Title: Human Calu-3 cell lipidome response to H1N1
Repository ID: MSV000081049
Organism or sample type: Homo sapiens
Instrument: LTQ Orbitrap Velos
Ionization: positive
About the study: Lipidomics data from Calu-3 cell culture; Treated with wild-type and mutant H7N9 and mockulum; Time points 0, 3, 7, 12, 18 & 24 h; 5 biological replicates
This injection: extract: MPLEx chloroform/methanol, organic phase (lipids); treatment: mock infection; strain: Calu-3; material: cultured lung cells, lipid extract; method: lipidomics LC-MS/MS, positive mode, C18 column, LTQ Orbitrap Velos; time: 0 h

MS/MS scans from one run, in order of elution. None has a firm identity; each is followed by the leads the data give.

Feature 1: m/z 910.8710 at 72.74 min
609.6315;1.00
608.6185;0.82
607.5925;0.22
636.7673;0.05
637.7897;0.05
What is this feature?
Composition C57H114NO6+; not identified further. The selected precursor is its M+2 isotope peak.

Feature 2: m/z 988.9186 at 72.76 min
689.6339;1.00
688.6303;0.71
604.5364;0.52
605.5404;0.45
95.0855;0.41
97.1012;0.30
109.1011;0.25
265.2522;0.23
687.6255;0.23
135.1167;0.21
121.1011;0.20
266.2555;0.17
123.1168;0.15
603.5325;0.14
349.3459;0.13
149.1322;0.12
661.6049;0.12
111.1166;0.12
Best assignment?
Composition C63H120NO6+; not identified further. Likely class: Glycerolipids. The selected precursor is its M+2 isotope peak.

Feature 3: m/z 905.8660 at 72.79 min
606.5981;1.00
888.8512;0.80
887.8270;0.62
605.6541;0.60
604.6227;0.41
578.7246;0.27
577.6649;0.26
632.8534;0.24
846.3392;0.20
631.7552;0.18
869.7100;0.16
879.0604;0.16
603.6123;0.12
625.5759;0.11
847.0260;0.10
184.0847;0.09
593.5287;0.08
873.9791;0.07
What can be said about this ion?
Best ion formula, uncertain: C57H113N2O5+. Another ion of the same compound would help confirm this.

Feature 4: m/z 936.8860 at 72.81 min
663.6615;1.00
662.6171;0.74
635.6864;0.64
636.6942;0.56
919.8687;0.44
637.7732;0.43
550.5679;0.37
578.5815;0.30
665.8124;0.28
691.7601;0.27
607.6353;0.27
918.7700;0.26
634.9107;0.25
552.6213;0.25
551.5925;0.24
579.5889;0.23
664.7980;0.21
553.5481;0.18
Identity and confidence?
Best ion formula, uncertain: C59H116NO6+. The selected precursor is its M+2 isotope peak.

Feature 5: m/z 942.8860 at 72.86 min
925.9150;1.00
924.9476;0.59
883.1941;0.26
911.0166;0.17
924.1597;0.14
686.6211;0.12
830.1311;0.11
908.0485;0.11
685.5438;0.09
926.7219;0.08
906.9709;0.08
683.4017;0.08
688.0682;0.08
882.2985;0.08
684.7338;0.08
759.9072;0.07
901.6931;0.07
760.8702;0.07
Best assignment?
Best ion formula, uncertain: C61H116NO5+. A better scan would help confirm this.

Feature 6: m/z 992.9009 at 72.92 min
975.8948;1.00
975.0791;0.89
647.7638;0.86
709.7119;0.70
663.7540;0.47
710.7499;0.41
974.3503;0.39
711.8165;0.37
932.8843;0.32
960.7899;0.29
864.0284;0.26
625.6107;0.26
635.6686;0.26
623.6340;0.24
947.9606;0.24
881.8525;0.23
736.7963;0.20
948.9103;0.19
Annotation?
Best ion formula, uncertain: C65H118NO5+.

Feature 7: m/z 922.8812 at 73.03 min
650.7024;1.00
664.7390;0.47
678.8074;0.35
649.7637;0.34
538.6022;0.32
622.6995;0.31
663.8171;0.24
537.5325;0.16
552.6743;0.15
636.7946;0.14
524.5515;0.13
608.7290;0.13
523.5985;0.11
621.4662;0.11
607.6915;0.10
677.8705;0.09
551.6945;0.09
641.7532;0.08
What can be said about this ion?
Best ion formula, uncertain: C58H116NO6+.

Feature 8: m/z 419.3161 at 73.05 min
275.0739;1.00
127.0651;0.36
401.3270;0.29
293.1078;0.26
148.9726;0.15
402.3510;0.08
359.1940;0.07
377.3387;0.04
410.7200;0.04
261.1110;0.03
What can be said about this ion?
Best ion formula, uncertain: C26H43O4+. A better scan would help confirm this. Some main peaks are unassigned, so the spectrum may be mixed.

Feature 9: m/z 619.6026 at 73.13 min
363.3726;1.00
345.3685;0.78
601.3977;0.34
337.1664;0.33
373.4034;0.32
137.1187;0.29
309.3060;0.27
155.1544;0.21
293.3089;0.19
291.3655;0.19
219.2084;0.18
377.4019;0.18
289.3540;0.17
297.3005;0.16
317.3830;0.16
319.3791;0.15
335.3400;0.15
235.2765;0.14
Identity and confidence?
Small ions: 155.1544 C9H19N2+.

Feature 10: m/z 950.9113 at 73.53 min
677.7147;1.00 = C46H93O2+
663.7252;0.28
551.5575;0.27
691.8252;0.25
565.6005;0.18
537.5432;0.17
649.7587;0.13
705.8671;0.08
579.5911;0.06
695.8002;0.04
523.6233;0.03
932.7535;0.03
What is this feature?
Best ion formula, uncertain: C60H120NO6+.

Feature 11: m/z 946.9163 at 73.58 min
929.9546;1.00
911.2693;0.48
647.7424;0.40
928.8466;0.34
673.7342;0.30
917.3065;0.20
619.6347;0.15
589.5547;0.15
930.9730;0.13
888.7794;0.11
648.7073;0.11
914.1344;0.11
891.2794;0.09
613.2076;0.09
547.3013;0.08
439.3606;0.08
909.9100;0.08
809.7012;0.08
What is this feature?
Best ion formula, uncertain: C61H120NO5+.

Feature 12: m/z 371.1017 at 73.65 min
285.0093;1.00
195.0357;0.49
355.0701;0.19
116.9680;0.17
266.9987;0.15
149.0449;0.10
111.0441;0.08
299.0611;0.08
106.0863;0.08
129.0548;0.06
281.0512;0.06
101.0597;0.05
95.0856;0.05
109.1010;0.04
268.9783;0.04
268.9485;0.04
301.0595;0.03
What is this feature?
Likely siloxane background ion.

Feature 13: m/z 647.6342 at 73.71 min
391.3944;1.00 = C27H51O+
373.4181;0.46
629.4091;0.15
233.2913;0.08
309.3300;0.06
219.2383;0.06
630.5067;0.06
289.2492;0.05
591.4995;0.05
261.2098;0.05
263.2997;0.05
349.3954;0.05
321.3581;0.05
239.3002;0.04
151.1669;0.04
149.1251;0.04
265.2811;0.03
345.3691;0.03
Best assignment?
Best ion formula, uncertain: C43H83O3+.

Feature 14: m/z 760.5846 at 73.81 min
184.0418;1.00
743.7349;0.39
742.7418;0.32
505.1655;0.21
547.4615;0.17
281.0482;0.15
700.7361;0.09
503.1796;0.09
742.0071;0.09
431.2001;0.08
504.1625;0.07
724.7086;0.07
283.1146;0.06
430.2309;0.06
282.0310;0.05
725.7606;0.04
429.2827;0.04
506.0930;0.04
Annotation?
Best ion formula, uncertain: C42H83NO8P+.

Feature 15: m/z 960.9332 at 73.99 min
943.9056;1.00 = C62H119O5+ loss of NH3
942.8132;0.38
925.8925;0.23 = C62H117O4+ loss of H2O + NH3
661.7288;0.18
577.6312;0.16
689.7836;0.13
915.1879;0.08
944.8409;0.08
954.4084;0.07
900.8988;0.07
687.7278;0.06
311.1418;0.06
938.8689;0.05
312.3889;0.05
574.5074;0.05
660.9858;0.05
698.5718;0.05
715.8467;0.05
Best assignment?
Best ion formula, uncertain: C62H122NO5+.

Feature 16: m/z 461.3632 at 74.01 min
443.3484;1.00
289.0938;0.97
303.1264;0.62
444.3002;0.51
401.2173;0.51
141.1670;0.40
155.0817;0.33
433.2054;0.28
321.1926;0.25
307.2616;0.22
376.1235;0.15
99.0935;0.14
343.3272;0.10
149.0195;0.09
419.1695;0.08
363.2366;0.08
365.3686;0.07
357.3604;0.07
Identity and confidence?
Best ion formula, uncertain: C29H49O4+. A better scan would help confirm this. Some main peaks are unassigned, so the spectrum may be mixed.

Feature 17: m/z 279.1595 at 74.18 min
201.0461;1.00
149.0230;0.94 = C8H5O3+
219.0566;0.69
95.0855;0.43 = C7H11+
121.1012;0.34 = C9H13+
109.1012;0.31 = C8H13+
261.1609;0.26
123.1166;0.24 = C9H15+
107.0855;0.23 = C8H11+
135.1170;0.22 = C10H15+
123.0804;0.21 = C8H11O+
137.0961;0.19 = C9H13O+
149.1329;0.16 = C11H17+
93.0698;0.12 = C7H9+
223.1484;0.12
261.1995;0.11
220.0612;0.11
97.1006;0.10 = C7H13+
Which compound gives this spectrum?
Likely formula C16H22O4 ([M+H]+, ion C16H23O4+). Likely class: Benzene and substituted derivatives.

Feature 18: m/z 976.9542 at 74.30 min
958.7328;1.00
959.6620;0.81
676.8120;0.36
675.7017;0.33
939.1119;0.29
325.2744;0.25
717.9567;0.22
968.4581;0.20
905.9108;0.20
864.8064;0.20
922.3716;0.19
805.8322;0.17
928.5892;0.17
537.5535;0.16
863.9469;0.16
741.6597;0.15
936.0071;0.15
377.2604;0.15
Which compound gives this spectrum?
Best ion formula, uncertain: C63H124NO5+. The selected precursor is its M+2 isotope peak.

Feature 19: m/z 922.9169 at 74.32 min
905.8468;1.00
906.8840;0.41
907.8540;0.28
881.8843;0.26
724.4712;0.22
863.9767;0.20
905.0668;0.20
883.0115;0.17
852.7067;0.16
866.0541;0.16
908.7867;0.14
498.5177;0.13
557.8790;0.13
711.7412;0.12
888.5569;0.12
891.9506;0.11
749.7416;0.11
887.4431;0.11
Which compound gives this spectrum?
Best ion formula, uncertain: C59H120NO5+.

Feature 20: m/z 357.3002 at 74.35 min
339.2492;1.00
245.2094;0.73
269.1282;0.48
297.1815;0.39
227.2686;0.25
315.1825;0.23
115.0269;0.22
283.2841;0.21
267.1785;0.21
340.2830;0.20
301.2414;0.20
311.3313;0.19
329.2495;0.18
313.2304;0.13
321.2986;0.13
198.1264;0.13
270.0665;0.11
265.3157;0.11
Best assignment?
Best ion formula, uncertain: C21H41O4+. A better scan would help confirm this. Some main peaks are unassigned, so the spectrum may be mixed.

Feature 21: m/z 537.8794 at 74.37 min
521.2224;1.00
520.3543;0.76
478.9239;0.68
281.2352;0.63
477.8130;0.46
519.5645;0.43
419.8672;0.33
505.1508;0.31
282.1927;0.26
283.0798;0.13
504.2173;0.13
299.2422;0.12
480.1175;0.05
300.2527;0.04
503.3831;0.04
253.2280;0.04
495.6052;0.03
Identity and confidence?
Likely inorganic or metal-containing ion. A better scan would help confirm this.

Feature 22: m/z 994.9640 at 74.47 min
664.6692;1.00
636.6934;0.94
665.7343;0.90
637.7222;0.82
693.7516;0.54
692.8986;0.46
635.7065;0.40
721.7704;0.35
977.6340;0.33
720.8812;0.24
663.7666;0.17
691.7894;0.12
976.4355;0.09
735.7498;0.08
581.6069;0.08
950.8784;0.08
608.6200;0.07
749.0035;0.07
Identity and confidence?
Best ion formula, uncertain: C63H126NO6+. The selected precursor is its M+2 isotope peak.

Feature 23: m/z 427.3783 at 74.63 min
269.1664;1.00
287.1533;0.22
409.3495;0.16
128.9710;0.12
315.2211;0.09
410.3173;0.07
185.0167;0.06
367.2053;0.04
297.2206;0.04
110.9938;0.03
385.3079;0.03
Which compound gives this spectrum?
Composition C26H51O4+; not identified further. A better scan would help confirm this. Some main peaks are unassigned, so the spectrum may be mixed.

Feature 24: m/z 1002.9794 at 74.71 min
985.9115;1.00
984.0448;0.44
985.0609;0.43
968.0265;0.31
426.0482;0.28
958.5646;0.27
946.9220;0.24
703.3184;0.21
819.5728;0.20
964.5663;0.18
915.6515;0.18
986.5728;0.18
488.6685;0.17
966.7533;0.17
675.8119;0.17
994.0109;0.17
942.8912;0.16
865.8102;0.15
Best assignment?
Best ion formula, uncertain: C65H128NO5+. Another ion of the same compound would help confirm this.

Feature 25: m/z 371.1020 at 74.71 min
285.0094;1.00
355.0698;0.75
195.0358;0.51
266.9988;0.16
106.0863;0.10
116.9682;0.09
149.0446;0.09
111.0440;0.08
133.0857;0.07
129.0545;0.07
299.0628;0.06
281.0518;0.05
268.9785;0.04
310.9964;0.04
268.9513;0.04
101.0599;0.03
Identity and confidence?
Likely siloxane background ion.
